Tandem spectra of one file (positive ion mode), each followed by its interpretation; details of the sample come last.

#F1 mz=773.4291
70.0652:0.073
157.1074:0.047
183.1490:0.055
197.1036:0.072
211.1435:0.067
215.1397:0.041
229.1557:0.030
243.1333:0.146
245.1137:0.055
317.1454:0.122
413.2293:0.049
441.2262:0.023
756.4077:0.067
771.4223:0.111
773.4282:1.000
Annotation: Small ions: 157.1074 C6H13N4O+, 70.0652 C4H8N+. Possible markers: 70.0652 (proline immonium). Retention 4.6 min.

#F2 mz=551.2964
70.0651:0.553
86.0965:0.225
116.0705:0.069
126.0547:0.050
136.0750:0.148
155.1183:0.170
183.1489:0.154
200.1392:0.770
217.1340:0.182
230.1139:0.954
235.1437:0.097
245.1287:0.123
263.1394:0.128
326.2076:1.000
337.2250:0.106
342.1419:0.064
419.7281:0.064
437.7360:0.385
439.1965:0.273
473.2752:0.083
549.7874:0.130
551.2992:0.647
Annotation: Small ions: 155.1183 C8H15N2O+, 116.0705 C5H10NO2+, 86.0965 C5H12N+, 70.0651 C4H8N+. Possible markers: 86.0965 (leucine or isoleucine immonium), 70.0651 (proline immonium). Retention 5.2 min.

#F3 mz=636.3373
70.0653:0.324 "C4H8N+"
86.0966:0.080 "C5H12N+"
116.0709:0.198 "C5H10NO2+"
120.0811:0.279 "C8H10N+"
136.0759:0.158 "C8H10NO+"
211.1447:0.031
233.1292:1.000
234.1323:0.138
261.1240:0.331 "C14H17N2O3+"
279.1348:0.169 "C17H17N3O+•"
358.2135:0.044
376.1873:0.757
377.1906:0.163
521.2769:0.117
636.3402:0.413 "precursor"
Annotation: Likely formula C34H45N5O7 ([M+H]+, ion C34H46N5O7+). Retention 5.4 min.
Candidates for C34H45N5O7 [M+H]+, with the chance of each: CCC(C)C(NC(=O)C(N)Cc1ccccc1)C(=O)N1CCCC1C(=O)NC(Cc1ccc(O)cc1)C(=O)N1CCCC1C(=O)O (in silico): 7% | CC(C)CC(NC(=O)C(N)Cc1ccccc1)C(=O)N1CCCC1C(=O)NC(Cc1ccc(O)cc1)C(=O)N1CCCC1C(=O)O (in silico): 3% | something else: 90%

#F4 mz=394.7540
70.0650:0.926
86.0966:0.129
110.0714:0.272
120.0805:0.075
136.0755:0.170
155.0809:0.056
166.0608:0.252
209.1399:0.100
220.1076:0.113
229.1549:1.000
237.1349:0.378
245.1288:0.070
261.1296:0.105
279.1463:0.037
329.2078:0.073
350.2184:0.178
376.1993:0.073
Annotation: Small ions: 136.0755 C8H10NO+, 120.0805 C8H10N+, 86.0966 C5H12N+, 70.0650 C4H8N+. Possible markers: 136.0755 (tyrosine immonium), 70.0650 (proline immonium). Retention 6.1 min.

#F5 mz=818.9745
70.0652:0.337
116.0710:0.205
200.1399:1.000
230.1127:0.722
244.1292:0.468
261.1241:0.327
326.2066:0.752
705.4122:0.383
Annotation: Small ions: 116.0710 C5H10NO2+, 70.0652 C4H8N+. Possible markers: 70.0652 (proline immonium). Retention 6.9 min.

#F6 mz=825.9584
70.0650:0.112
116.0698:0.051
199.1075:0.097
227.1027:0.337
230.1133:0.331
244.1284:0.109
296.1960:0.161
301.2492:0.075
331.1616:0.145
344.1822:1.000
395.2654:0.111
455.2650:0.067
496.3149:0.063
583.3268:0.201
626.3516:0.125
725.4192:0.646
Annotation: Small ions: 116.0698 C5H10NO2+, 70.0650 C4H8N+. Retention 7.1 min.

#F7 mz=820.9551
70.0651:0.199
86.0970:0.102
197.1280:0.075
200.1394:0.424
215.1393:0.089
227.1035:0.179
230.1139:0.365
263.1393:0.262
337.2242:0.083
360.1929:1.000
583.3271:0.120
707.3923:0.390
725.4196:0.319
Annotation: Small ions: 86.0970 C5H12N+, 70.0651 C4H8N+. Possible markers: 70.0651 (proline immonium). Retention 7.2 min.

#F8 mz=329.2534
70.0650:0.132 "C4H8N+"
72.0805:0.023 "C4H10N+"
81.0698:0.015 "C6H9+"
85.1010:0.022 "C6H13+"
95.0856:0.026 "C7H11+"
112.0867:0.082 "C5H10N3+"
115.0862:0.044 "C5H11N2O+"
116.0704:0.171 "C5H10NO2+"
130.0971:0.055 "C5H12N3O+"
141.0111:0.038
144.0441:0.208 "C9H6NO+"
155.1429:0.022 "C10H19O+"
158.0922:0.168 "C6H12N3O2+"
175.1187:0.111 "C6H15N4O2+"
187.0167:0.012
226.2157:0.012 "C14H28NO+"
270.2059:0.051 "C15H28NO3+"
284.0494:0.024
312.2274:0.032 "C16H30N3O3+"
329.2547:1.000 "precursor"
Annotation: Tentatively C10:0 N-Acyl Arginine, CCCCCCCCCC(=O)NC(CCCNC(=N)N)C(=O)O or a related isomer (C16H32N4O3, [M+H]+). The candidate was generated in silico. Likely class: Carboxylic acids and derivatives. Retention 7.3 min.
Candidates for C16H32N4O3 [M+H]+, with the chance of each: C10:0 N-Acyl Arginine, CCCCCCCCCC(=O)NC(CCCNC(=N)N)C(=O)O (in silico): 50% | something else: 50%

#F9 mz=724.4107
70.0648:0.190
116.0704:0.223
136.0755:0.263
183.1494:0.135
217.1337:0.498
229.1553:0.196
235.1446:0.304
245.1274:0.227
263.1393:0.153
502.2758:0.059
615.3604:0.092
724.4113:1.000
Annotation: Small ions: 136.0755 C8H10NO+, 116.0704 C5H10NO2+, 70.0648 C4H8N+. Possible markers: 136.0755 (tyrosine immonium), 70.0648 (proline immonium). Retention 7.5 min.

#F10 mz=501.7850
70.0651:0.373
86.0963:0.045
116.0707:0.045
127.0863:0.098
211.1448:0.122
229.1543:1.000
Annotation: Small ions: 127.0863 C6H11N2O+, 70.0651 C4H8N+. Possible markers: 70.0651 (proline immonium). Retention 7.6 min.

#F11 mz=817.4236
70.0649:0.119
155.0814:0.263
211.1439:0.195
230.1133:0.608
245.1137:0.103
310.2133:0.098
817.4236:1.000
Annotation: Small ions: 155.0814 C7H11N2O2+, 70.0649 C4H8N+. Possible markers: 70.0649 (proline immonium). Retention 7.6 min.

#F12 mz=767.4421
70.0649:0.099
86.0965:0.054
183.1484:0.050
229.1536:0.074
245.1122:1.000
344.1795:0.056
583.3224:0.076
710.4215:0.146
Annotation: Small ions: 86.0965 C5H12N+, 70.0649 C4H8N+. Retention 8.1 min.

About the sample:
Organism: Burkholderia multivorans
Acquired on: impact II
Sample: time: 24 h; medium: LB; strain: CF2; extract: solid-phase extraction
Study: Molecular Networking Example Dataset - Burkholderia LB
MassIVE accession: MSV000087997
